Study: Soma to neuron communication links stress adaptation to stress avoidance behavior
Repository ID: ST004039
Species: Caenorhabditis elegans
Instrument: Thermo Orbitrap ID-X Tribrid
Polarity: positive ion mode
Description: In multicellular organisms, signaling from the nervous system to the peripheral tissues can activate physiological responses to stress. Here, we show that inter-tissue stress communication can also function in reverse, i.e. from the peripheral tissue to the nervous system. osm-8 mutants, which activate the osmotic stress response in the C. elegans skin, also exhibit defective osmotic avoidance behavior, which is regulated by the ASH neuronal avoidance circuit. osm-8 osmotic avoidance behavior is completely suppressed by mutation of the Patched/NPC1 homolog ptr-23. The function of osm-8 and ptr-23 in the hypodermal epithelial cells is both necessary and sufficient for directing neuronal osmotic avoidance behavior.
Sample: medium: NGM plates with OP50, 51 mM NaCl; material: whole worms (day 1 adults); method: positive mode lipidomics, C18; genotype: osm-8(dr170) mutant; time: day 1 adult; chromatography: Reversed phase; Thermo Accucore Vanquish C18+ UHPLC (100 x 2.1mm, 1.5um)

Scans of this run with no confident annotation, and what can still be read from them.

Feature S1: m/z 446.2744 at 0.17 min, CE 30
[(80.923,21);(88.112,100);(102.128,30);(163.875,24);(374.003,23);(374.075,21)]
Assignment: Best ion formula, uncertain: C22H40NO8+. A better scan would help confirm this. The spectrum may be mixed.

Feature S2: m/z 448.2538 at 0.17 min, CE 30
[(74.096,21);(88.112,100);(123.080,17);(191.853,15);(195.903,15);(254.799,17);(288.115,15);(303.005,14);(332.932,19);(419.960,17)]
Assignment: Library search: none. No formula scored well. By mass alone: 123.080 C8H11O+, 88.112 C5H14N+, 74.096 C4H12N+. The spectrum may be mixed.

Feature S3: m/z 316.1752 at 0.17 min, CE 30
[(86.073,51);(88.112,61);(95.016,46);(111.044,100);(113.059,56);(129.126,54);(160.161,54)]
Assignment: Best ion formula, uncertain: C15H26NO6+. A better scan would help confirm this. The spectrum may be mixed.
Peaks: 113.059 = C6H9O2+; 111.044 = C6H7O2+; 88.112 = C5H14N+

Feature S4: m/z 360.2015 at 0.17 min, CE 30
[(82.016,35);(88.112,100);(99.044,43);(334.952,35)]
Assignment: Best ion formula, uncertain: C17H30NO7+. A better scan would help confirm this. The spectrum may be mixed.
Peaks: 99.044 = C5H7O2+; 88.112 = C5H14N+

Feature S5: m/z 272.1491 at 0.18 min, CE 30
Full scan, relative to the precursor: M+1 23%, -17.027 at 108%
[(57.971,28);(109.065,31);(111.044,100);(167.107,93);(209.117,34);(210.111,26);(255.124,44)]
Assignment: Best ion formula, uncertain: C13H22NO5+.
Peaks: 209.117 = C12H17O3+ (CH5NO2 lost); 167.107 = C10H15O2+; 111.044 = C6H7O2+; 109.065 = C7H9O+

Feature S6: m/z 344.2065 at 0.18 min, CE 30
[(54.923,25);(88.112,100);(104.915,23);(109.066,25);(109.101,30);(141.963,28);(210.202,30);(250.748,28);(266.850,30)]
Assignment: Best ion formula, uncertain: C17H30NO6+. A better scan would help confirm this. Much of the strong signal is not assigned to this ion. The spectrum may be mixed.

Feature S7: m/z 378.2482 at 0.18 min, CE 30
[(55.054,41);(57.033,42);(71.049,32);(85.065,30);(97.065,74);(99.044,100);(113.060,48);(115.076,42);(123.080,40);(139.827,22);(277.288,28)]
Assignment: Ion C18H36NO7+, likely [M+NH4]+ of C18H32O7; structure open. The spectrum may be mixed.
Peaks: 123.080 = C8H11O+; 115.076 = C6H11O2+; 113.060 = C6H9O2+; 99.044 = C5H7O2+; 97.065 = C6H9O+; 85.065 = C5H9O+; 71.049 = C4H7O+; 57.033 = C3H5O+; 55.054 = C4H7+

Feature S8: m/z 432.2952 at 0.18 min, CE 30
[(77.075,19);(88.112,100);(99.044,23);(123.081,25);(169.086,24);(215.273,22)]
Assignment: Best ion formula, uncertain: C22H42NO7+. A better scan would help confirm this. The spectrum may be mixed.
Peaks: 169.086 = C9H13O3+; 123.081 = C8H11O+; 99.044 = C5H7O2+; 88.112 = C5H14N+

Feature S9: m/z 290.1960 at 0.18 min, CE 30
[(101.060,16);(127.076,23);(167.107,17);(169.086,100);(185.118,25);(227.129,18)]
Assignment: Ion C14H28NO5+, likely [M+NH4]+ of C14H24O5; structure open. Much of the strong signal is not assigned to this ion. The spectrum may be mixed.

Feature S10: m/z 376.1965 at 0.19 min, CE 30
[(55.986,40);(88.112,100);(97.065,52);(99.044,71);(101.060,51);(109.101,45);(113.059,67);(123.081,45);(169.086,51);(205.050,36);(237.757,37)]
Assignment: Best ion formula, uncertain: C17H30NO8+. The spectrum may be mixed.
Peaks: 169.086 = C9H13O3+; 123.081 = C8H11O+; 113.059 = C6H9O2+; 109.101 = C8H13+; 101.060 = C5H9O2+; 99.044 = C5H7O2+; 97.065 = C6H9O+

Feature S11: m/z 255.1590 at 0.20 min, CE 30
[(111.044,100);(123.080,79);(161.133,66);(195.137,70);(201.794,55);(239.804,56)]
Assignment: Best ion formula, uncertain: C14H23O4+. The spectrum may be mixed.
Peaks: 195.137 = C12H19O2+ (C2H4O2 lost); 123.080 = C8H11O+; 111.044 = C6H7O2+

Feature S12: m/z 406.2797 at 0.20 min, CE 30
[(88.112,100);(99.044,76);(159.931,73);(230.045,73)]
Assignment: Best ion formula, uncertain: C20H40NO7+. A better scan would help confirm this. The spectrum may be mixed.
Peaks: 99.044 = C5H7O2+; 88.112 = C5H14N+

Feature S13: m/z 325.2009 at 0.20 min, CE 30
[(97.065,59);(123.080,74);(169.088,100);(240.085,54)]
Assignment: The ion is C18H29O5+. A better scan would help confirm this. The spectrum may be mixed.

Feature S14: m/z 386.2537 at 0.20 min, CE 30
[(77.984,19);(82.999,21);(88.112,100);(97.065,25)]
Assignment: Best ion formula, uncertain: C20H36NO6+. A better scan would help confirm this. The spectrum may be mixed.
Peaks: 97.065 = C6H9O+; 88.112 = C5H14N+; 82.999 = C3HNO2+•

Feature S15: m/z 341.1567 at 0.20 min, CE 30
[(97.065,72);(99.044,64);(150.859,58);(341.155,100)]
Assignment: Ion C15H26NaO7+, likely [M+Na]+ of C15H26O7; structure open. A better scan would help confirm this. The spectrum may be mixed.
Peaks: 341.155 = C15H26NaO7+ (precursor); 99.044 = C5H7O2+; 97.065 = C6H9O+

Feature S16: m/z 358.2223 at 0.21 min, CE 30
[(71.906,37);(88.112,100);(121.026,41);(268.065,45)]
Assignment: Best ion formula, uncertain: C18H32NO6+. A better scan would help confirm this. Much of the strong signal is not assigned to this ion. The spectrum may be mixed.

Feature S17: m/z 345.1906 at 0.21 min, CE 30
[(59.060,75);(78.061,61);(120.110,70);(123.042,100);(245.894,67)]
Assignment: The ion is C17H29O7+. A better scan would help confirm this. Much of the strong signal is not assigned to this ion. The spectrum may be mixed.

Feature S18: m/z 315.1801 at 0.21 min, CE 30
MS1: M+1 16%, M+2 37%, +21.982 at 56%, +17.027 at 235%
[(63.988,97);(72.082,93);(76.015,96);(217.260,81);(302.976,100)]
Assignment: Best ion formula, uncertain: C16H27O6+. This ion alone may not settle the call. Much of the strong signal is not assigned to this ion.

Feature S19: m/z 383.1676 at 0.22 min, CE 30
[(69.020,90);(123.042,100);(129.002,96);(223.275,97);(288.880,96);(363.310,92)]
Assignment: Best ion formula, uncertain: C17H28NaO8+. This ion alone may not settle the call. The spectrum may be mixed.

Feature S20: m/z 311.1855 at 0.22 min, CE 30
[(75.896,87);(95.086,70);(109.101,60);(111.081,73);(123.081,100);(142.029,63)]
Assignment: Best ion formula, uncertain: C17H27O5+. A better scan would help confirm this. The spectrum may be mixed.
Peaks: 123.081 = C8H11O+; 111.081 = C7H11O+; 109.101 = C8H13+; 95.086 = C7H11+

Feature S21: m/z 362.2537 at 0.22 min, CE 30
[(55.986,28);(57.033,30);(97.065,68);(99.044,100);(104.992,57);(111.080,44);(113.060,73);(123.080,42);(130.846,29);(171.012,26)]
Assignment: Best ion formula, uncertain: C18H36NO6+. The spectrum may be mixed.
Peaks: 123.080 = C8H11O+; 113.060 = C6H9O2+; 111.080 = C7H11O+; 99.044 = C5H7O2+; 97.065 = C6H9O+; 57.033 = C3H5O+

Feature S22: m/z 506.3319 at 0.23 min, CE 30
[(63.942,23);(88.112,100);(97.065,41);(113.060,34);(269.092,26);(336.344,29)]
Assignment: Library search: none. No formula scored well. By mass alone: 113.060 C6H9O2+, 97.065 C6H9O+, 88.112 C5H14N+. The spectrum may be mixed.

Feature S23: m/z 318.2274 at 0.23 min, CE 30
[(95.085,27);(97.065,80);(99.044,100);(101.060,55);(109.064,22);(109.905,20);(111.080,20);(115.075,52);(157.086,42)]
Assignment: Best ion formula, uncertain: C16H32NO5+. The spectrum may be mixed.
Peaks: 157.086 = C8H13O3+; 115.075 = C6H11O2+; 111.080 = C7H11O+; 109.064 = C7H9O+; 101.060 = C5H9O2+; 99.044 = C5H7O2+; 97.065 = C6H9O+; 95.085 = C7H11+

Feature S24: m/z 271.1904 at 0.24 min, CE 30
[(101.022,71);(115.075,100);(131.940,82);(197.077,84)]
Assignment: The ion is C15H27O4+. A better scan would help confirm this. Much of the strong signal is not assigned to this ion. The spectrum may be mixed.

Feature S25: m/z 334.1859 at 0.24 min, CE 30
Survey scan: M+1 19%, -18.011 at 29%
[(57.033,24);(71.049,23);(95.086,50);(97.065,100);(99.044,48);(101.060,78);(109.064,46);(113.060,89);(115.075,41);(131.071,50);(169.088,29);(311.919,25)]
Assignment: The ion is C15H28NO7+. A better scan would help confirm this.
Peaks: 169.088 = C12H11N+•; 131.071 = C6H11O3+; 115.075 = C6H11O2+; 113.060 = C6H9O2+; 109.064 = C7H9O+; 101.060 = C5H9O2+; 99.044 = C5H7O2+; 97.065 = C6H9O+; 95.086 = C7H11+; 71.049 = C4H7O+; 57.033 = C3H5O+

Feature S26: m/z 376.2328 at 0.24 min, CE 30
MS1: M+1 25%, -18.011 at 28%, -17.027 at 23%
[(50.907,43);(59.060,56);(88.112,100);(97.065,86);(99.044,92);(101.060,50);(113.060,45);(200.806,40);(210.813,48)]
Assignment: Best ion formula, uncertain: C18H34NO7+. A better scan would help confirm this.
Peaks: 113.060 = C6H9O2+; 101.060 = C5H9O2+; 99.044 = C5H7O2+; 97.065 = C6H9O+; 88.112 = C5H14N+

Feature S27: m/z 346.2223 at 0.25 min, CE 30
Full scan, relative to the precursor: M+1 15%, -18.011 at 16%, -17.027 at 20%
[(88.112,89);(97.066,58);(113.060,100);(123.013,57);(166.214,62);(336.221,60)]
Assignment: Best ion formula, uncertain: C17H32NO6+. A better scan would help confirm this.

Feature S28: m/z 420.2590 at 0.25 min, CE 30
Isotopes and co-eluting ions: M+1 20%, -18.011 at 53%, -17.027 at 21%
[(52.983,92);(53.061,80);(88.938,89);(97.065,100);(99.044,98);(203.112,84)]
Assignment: Best ion formula, uncertain: C20H38NO8+. A better scan would help confirm this.

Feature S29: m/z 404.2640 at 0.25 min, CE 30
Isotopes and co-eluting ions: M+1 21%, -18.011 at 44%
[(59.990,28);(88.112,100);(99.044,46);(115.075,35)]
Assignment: Best ion formula, uncertain: C20H38NO7+. A better scan would help confirm this.
Peaks: 115.075 = C6H11O2+; 99.044 = C5H7O2+; 88.112 = C5H14N+
